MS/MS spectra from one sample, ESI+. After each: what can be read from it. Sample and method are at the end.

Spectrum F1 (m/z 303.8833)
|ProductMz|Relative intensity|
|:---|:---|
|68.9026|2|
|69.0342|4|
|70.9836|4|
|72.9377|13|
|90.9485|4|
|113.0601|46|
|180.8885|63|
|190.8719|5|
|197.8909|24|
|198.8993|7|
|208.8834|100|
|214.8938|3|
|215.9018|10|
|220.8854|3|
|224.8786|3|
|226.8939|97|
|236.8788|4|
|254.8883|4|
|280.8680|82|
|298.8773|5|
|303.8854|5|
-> Reads as inorganic or metal-containing ion. Confidence 0.80. tR 114 s.

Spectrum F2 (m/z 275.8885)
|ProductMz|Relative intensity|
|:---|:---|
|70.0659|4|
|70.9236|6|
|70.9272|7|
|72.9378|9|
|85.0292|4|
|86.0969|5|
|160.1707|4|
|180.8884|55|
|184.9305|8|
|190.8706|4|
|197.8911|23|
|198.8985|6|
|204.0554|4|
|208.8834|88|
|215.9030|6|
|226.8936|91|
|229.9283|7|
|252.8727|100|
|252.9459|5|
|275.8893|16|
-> Reads as inorganic or metal-containing ion. Confidence 0.80. tR 123 s.

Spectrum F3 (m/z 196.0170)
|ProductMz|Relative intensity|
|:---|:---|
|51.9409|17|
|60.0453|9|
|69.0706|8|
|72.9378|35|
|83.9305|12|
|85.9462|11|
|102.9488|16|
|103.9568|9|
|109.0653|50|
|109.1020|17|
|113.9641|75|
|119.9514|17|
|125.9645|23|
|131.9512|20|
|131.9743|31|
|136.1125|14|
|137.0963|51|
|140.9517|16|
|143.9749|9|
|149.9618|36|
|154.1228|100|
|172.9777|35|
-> Reads as inorganic or metal-containing ion. Confidence 0.80. tR 147 s.

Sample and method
Instrument: Q Exactive Plus
Preparation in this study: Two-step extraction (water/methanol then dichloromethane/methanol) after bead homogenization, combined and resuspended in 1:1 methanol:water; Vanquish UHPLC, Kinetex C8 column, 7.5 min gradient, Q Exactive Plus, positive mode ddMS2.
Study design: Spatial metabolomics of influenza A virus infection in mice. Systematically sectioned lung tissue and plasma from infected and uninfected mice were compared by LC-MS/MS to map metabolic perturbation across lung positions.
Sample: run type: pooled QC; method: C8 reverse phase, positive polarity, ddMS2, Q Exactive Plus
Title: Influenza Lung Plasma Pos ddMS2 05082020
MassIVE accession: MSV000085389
